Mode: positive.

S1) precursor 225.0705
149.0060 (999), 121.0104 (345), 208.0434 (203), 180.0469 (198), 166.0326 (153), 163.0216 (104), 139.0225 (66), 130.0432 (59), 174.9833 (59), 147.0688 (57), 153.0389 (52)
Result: Ion formula probably C10H13N2O2S+. This spectrum alone may not be enough to confirm it. Observed at 1.1 min.
Peaks:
- m/z 121.0104 C7H5S+
- m/z 139.0225 C7H7OS+
- m/z 149.0060 C8H5OS+
- m/z 163.0216 C9H7OS+
- m/z 166.0326 C8H8NOS+
- m/z 208.0434 C10H10NO2S+

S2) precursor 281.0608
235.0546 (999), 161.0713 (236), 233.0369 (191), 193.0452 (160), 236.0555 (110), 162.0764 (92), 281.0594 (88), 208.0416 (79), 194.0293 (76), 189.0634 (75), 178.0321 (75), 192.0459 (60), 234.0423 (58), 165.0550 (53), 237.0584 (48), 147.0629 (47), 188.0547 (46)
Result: Ion C12H13N2O4S+, likely [M+H]+ of C12H12N2O4S; structure open. Observed at 1.3 min.
Peaks:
- m/z 161.0713 C9H9N2O+
- m/z 165.0550 C9H9O3+
- m/z 178.0321 C9H8NOS+
- m/z 235.0546 C11H11N2O2S+
- m/z 281.0594 C12H13N2O4S+ (precursor)

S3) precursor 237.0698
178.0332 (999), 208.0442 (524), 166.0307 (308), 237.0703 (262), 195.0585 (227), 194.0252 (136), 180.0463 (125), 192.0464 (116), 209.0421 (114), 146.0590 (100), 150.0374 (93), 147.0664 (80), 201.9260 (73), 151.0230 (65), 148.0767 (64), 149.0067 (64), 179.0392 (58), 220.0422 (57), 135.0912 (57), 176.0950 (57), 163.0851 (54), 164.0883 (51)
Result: Ion formula probably C11H13N2O2S+. This spectrum alone may not be enough to confirm it. Observed at 2.0 min.

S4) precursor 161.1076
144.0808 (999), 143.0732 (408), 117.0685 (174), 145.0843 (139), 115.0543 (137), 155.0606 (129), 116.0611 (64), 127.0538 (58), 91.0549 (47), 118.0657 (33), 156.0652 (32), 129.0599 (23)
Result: Likely Tryptamine, NCCc1c[nH]c2ccccc12 (C10H12N2, [M+H]+). Class: Indoles and derivatives. Observed at 2.0 min.
Ranked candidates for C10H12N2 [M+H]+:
- Tryptamine, NCCc1c[nH]c2ccccc12 (0.83)
- something else (0.17)
Peaks:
- m/z 91.0549 C7H7+
- m/z 115.0543 C9H7+
- m/z 143.0732 C10H9N+•
- m/z 144.0808 C10H10N+

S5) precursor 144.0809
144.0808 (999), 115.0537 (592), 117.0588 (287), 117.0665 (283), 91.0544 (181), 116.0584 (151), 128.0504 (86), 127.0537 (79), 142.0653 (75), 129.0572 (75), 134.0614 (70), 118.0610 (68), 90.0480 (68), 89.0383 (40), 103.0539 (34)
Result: Ion formula C10H10N+; adduct and structure open. Class: Indoles and derivatives. This scan alone may not settle the call. Observed at 2.1 min.
Peaks:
- m/z 89.0383 C7H5+
- m/z 91.0544 C7H7+
- m/z 103.0539 C8H7+
- m/z 115.0537 C9H7+
- m/z 127.0537 C10H7+
- m/z 128.0504 C9H6N+
- m/z 129.0572 C9H7N+•
- m/z 144.0808 C10H10N+ (precursor)

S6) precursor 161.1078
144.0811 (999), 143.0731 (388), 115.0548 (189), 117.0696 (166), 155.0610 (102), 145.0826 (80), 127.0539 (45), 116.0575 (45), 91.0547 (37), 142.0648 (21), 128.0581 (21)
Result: Likely Tryptamine, NCCc1c[nH]c2ccccc12 (C10H12N2, [M+H]+). Class: Indoles and derivatives. Observed at 2.1 min.
Ranked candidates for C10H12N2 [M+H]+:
- Tryptamine, NCCc1c[nH]c2ccccc12 (0.83)
- something else (0.17)
Peaks:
- m/z 115.0548 C9H7+
- m/z 117.0696 C9H9+
- m/z 143.0731 C10H9N+•
- m/z 144.0811 C10H10N+

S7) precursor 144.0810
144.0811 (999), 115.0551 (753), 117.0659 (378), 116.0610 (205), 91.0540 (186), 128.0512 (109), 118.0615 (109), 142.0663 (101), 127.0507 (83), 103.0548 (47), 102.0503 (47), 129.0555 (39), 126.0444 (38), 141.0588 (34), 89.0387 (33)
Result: Ion formula C10H10N+; adduct and structure open. This scan alone may not settle the call. Observed at 2.1 min.

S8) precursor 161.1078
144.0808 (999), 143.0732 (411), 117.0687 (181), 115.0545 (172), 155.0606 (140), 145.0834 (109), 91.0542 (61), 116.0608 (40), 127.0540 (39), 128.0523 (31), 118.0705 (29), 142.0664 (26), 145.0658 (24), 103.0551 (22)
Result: Likely Tryptamine, NCCc1c[nH]c2ccccc12 (C10H12N2, [M+H]+). Class: Indoles and derivatives. Observed at 2.2 min.
Ranked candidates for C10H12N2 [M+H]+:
- Tryptamine, NCCc1c[nH]c2ccccc12 (0.83)
- something else (0.17)
Peaks:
- m/z 91.0542 C7H7+
- m/z 115.0545 C9H7+
- m/z 143.0732 C10H9N+•
- m/z 144.0808 C10H10N+

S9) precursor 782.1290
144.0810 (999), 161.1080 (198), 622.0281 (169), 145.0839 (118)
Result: By mass alone: 161.1080 C10H13N2+, 144.0810 C10H10N+. Observed at 2.3 min.

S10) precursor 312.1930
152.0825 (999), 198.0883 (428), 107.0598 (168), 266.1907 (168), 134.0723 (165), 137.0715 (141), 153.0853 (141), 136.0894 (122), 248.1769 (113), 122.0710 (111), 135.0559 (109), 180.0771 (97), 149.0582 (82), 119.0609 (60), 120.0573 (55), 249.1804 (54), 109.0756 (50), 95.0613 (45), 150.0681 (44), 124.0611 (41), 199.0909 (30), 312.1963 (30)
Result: Ion C15H26N3O4+, likely [M+H]+ of C15H25N3O4; structure open. This scan alone may not settle the call. Observed at 2.9 min.
Peaks:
- m/z 95.0613 C5H7N2+
- m/z 107.0598 C6H7N2+
- m/z 109.0756 C6H9N2+
- m/z 119.0609 C7H7N2+
- m/z 122.0710 C6H8N3+
- m/z 124.0611 C3H10NO4+
- m/z 134.0723 C7H8N3+
- m/z 135.0559 C7H7N2O+
- m/z 136.0894 C9H12O+•
- m/z 137.0715 C7H9N2O+
- m/z 152.0825 C7H10N3O+
- m/z 180.0771 C8H10N3O2+
- m/z 198.0883 C8H12N3O3+
- m/z 248.1769 C14H22N3O+

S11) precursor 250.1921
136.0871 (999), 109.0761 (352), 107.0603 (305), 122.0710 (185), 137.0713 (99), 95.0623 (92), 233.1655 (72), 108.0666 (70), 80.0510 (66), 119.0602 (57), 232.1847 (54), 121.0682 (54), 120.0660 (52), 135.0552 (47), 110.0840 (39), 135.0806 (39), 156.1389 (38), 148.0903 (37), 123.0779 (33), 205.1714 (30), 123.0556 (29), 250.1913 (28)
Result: Ion C14H24N3O+, likely [M+H]+ of C14H23N3O; structure open. Observed at 3.3 min.
Peaks:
- m/z 107.0603 C6H7N2+
- m/z 109.0761 C6H9N2+
- m/z 119.0602 C7H7N2+
- m/z 122.0710 C6H8N3+
- m/z 135.0552 C7H7N2O+
- m/z 136.0871 C7H10N3+
- m/z 137.0713 C7H9N2O+
- m/z 233.1655 C14H21N2O+
- m/z 250.1913 C14H24N3O+ (precursor)

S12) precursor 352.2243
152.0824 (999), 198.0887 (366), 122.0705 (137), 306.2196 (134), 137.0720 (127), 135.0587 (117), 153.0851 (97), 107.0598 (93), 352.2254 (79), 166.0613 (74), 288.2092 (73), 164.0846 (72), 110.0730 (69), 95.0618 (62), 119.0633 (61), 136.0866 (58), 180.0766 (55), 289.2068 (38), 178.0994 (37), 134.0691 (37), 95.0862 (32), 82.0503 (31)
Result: Ion formula probably C18H30N3O4+. Class: Carboxylic acids and derivatives. Observed at 4.2 min.
Peaks:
- m/z 107.0598 C6H7N2+
- m/z 136.0866 C7H10N3+
- m/z 137.0720 C7H9N2O+
- m/z 152.0824 C7H10N3O+
- m/z 166.0613 C7H8N3O2+
- m/z 180.0766 C8H10N3O2+
- m/z 198.0887 C8H12N3O3+
- m/z 306.2196 C17H28N3O2+
- m/z 352.2254 C18H30N3O4+ (precursor)

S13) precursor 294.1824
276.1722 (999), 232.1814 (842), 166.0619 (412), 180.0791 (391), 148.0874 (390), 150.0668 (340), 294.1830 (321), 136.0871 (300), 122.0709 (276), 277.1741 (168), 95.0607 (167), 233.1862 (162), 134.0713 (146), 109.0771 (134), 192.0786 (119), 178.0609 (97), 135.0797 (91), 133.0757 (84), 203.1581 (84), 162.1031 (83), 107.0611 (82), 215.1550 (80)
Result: Ion formula probably C15H24N3O3+. Observed at 4.2 min.
Peaks:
- m/z 95.0607 C5H7N2+
- m/z 107.0611 C6H7N2+
- m/z 109.0771 C6H9N2+
- m/z 122.0709 C6H8N3+
- m/z 133.0757 C8H9N2+
- m/z 134.0713 C7H8N3+
- m/z 136.0871 C7H10N3+
- m/z 148.0874 C8H10N3+
- m/z 150.0668 C7H8N3O+
- m/z 162.1031 C9H12N3+
- m/z 166.0619 C7H8N3O2+
- m/z 178.0609 C8H8N3O2+
- m/z 180.0791 C10H12O3+•
- m/z 192.0786 C11H12O3+•
- m/z 215.1550 C14H19N2+
- m/z 232.1814 C14H22N3+
- m/z 276.1722 C15H22N3O2+
- m/z 294.1830 C15H24N3O3+ (precursor)

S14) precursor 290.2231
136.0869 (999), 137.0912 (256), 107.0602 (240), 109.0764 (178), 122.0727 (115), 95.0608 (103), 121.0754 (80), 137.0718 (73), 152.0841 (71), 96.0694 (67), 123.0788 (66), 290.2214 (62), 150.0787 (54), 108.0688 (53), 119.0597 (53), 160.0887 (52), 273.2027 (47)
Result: Ion formula probably C17H28N3O+. Observed at 4.3 min.
Peaks:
- m/z 95.0608 C5H7N2+
- m/z 107.0602 C6H7N2+
- m/z 109.0764 C6H9N2+
- m/z 119.0597 C7H7N2+
- m/z 121.0754 C7H9N2+
- m/z 122.0727 C8H10O+•
- m/z 136.0869 C7H10N3+
- m/z 137.0718 C7H9N2O+
- m/z 290.2214 C17H28N3O+ (precursor)

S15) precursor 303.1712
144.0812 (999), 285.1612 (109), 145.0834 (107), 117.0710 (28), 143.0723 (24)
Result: Ion C17H23N2O3+, likely [M+H]+ of C17H22N2O3; structure open. Class: Indoles and derivatives. Observed at 4.7 min.
Ranked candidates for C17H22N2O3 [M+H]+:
- O=C(O)CCCCCC(=O)NCCc1c[nH]c2ccccc12 (in silico) (0.19)
- something else (0.81)
Peaks:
- m/z 144.0812 C10H10N+
- m/z 285.1612 C17H21N2O2+

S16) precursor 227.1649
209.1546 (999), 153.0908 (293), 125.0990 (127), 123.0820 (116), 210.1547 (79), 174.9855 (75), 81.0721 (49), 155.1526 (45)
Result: Ion formula probably C13H23O3+. This spectrum alone may not be enough to confirm it. Observed at 5.1 min.
Peaks:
- m/z 153.0908 C9H13O2+
- m/z 209.1546 C13H21O2+

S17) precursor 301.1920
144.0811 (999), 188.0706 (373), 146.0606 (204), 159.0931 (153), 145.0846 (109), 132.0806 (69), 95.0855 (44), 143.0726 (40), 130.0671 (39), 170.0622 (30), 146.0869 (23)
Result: Ion C18H25N2O2+, likely [M+H]+ of C18H24N2O2; structure open. Observed at 5.3 min.
Peaks:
- m/z 95.0855 C7H11+
- m/z 132.0806 C9H10N+
- m/z 144.0811 C10H10N+
- m/z 146.0606 C9H8NO+
- m/z 188.0706 C11H10NO2+

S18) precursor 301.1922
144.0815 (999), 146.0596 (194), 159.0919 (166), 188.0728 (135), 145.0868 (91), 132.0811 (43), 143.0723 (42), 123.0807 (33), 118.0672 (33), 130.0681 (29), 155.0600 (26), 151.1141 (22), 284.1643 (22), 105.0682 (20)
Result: Ion C18H25N2O2+, likely [M+H]+ of C18H24N2O2; structure open. Observed at 5.4 min.
Peaks:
- m/z 132.0811 C9H10N+
- m/z 144.0815 C10H10N+
- m/z 146.0596 C9H8NO+
- m/z 159.0919 C10H11N2+

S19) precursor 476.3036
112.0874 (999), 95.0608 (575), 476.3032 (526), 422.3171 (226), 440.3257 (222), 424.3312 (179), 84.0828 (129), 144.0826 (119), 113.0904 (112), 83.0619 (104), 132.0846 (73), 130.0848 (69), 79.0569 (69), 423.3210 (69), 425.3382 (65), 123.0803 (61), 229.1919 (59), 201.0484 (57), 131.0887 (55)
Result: Precursor loses HCl to 440.3257. By mass alone: 95.0608 C5H7N2+. Observed at 6.1 min.

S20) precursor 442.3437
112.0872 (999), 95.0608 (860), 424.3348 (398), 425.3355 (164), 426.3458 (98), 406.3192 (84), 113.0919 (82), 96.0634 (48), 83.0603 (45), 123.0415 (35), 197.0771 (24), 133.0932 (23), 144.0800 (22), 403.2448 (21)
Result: Ion C27H44N3O2+, likely [M+H]+ of C27H43N3O2; structure open. Observed at 6.2 min.
Ranked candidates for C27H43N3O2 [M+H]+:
- CCCCCC(O)C=CC1CC2CC(C2)C1CC=CCCCC(=O)NCCc1cnc[nH]1 (in silico) (0.15)
- something else (0.85)
Peaks:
- m/z 83.0603 C4H7N2+
- m/z 95.0608 C5H7N2+
- m/z 112.0872 C5H10N3+
- m/z 424.3348 C27H42N3O+

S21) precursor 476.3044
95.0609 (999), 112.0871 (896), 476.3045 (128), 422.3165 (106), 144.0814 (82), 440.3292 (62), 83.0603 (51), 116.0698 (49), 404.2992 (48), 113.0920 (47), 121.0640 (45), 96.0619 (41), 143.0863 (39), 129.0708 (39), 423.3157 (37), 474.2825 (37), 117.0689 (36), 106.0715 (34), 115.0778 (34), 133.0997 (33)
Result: By mass alone: 144.0814 C10H10N+, 112.0871 C5H10N3+, 95.0609 C5H7N2+, 83.0603 C4H7N2+. Observed at 6.5 min.

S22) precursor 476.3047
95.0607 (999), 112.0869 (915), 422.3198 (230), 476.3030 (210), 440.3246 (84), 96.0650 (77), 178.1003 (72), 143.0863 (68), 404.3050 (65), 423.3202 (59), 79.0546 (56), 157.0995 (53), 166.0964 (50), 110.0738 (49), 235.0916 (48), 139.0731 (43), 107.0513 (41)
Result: By mass alone: 143.0863 C11H11+, 112.0869 C5H10N3+, 95.0607 C5H7N2+, 79.0546 C6H7+. Observed at 6.6 min.

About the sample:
Instrument: maXis
Study design: Crude synthetic mixtures of N-acyl amides, made with fatty acids of different chain lengths and unsaturation, were analysed by LC-MS/MS. The spectra serve as reference standards for reverse metabolomics searches of public datasets. There is no biological comparison.
Sample metadata: material: synthetic N-acyl amide mixture from C22:4 fatty acid; run type: standard; method: LC-MS/MS positive mode, maXis Q-ToF
Dataset: Synthetic mixtures of acyl amides
